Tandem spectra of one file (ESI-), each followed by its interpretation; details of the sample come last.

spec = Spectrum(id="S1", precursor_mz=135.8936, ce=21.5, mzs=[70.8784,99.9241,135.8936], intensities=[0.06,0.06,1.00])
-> Likely inorganic or metal-containing ion. A better scan would help confirm this. RT 260 s.

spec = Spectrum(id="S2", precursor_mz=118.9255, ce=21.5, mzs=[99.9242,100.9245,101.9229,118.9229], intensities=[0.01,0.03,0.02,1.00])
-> Likely inorganic or metal-containing ion. RT 261 s.

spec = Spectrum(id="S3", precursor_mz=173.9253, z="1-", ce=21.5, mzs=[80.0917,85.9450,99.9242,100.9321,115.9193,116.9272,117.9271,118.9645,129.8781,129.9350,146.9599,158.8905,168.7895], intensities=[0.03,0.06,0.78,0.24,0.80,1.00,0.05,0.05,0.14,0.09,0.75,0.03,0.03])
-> Likely inorganic or metal-containing ion. RT 261 s.

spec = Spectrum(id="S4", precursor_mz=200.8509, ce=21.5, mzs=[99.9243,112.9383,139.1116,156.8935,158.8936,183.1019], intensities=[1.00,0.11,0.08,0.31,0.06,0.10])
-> Likely inorganic or metal-containing ion. A better scan would help confirm this. The spectrum may be mixed. RT 262 s.

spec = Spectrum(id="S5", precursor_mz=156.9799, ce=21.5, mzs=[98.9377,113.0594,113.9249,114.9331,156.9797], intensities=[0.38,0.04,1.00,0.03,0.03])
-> Likely inorganic or metal-containing ion. RT 259 s.

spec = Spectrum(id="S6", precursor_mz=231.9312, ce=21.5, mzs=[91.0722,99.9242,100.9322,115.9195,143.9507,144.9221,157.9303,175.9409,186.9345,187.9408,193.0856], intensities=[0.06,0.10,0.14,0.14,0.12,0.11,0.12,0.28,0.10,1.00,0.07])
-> Likely inorganic or metal-containing ion. RT 258 s.

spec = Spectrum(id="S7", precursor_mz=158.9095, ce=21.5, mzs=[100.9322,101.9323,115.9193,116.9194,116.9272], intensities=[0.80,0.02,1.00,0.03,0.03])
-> Likely inorganic or metal-containing ion. The spectrum may be mixed. RT 259 s.

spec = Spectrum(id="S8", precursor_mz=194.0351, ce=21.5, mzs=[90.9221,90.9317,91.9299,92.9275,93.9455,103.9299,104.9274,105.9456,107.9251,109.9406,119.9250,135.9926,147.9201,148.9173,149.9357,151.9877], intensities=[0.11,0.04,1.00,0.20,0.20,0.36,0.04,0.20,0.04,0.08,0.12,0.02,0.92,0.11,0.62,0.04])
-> Likely inorganic or metal-containing ion. The spectrum may be mixed. RT 262 s.

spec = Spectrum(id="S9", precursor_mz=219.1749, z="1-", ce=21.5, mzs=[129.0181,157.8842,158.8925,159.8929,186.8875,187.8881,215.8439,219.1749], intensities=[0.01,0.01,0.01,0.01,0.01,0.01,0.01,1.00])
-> Tentative composition C15H23O-. A better scan would help confirm this. RT 260 s.

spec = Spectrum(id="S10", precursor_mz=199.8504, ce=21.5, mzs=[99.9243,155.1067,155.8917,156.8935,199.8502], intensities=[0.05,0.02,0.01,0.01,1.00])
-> Likely inorganic or metal-containing ion. RT 260 s.

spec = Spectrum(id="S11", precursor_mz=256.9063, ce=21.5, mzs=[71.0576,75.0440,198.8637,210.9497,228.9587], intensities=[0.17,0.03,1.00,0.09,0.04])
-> Likely inorganic or metal-containing ion. A better scan would help confirm this. RT 260 s.

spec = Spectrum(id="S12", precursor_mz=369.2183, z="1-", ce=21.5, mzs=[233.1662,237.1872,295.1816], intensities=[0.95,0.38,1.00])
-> Tentative composition C22H29N2O3-. A better scan would help confirm this. RT 258 s.
Fragment ions: 295.1816 = C19H23N2O- | 233.1662 = C14H21N2O-

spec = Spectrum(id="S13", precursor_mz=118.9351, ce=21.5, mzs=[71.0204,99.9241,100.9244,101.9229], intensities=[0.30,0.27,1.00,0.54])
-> Likely inorganic or metal-containing ion. A better scan would help confirm this. The spectrum may be mixed. RT 260 s.

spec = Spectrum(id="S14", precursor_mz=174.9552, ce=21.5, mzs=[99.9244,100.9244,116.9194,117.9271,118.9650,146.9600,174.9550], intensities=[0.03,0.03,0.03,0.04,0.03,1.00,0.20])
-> Likely inorganic or metal-containing ion. RT 261 s.

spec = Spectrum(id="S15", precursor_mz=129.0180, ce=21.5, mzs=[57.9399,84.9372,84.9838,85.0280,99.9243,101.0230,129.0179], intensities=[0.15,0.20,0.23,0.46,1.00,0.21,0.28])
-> Likely inorganic or metal-containing ion. The spectrum may be mixed. RT 258 s.

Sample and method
Sample origin: Solanum lycopersicum
MS platform: Thermo Q Exactive Plus Orbitrap
Study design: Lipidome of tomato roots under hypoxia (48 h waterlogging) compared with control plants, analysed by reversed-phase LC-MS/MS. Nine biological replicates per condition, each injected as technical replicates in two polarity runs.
Treatment: hypoxia (48 h waterlogging)
Strain: Moneymaker
Method: C30 reversed phase, negative mode
Extract: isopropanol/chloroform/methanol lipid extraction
Material: roots
Title: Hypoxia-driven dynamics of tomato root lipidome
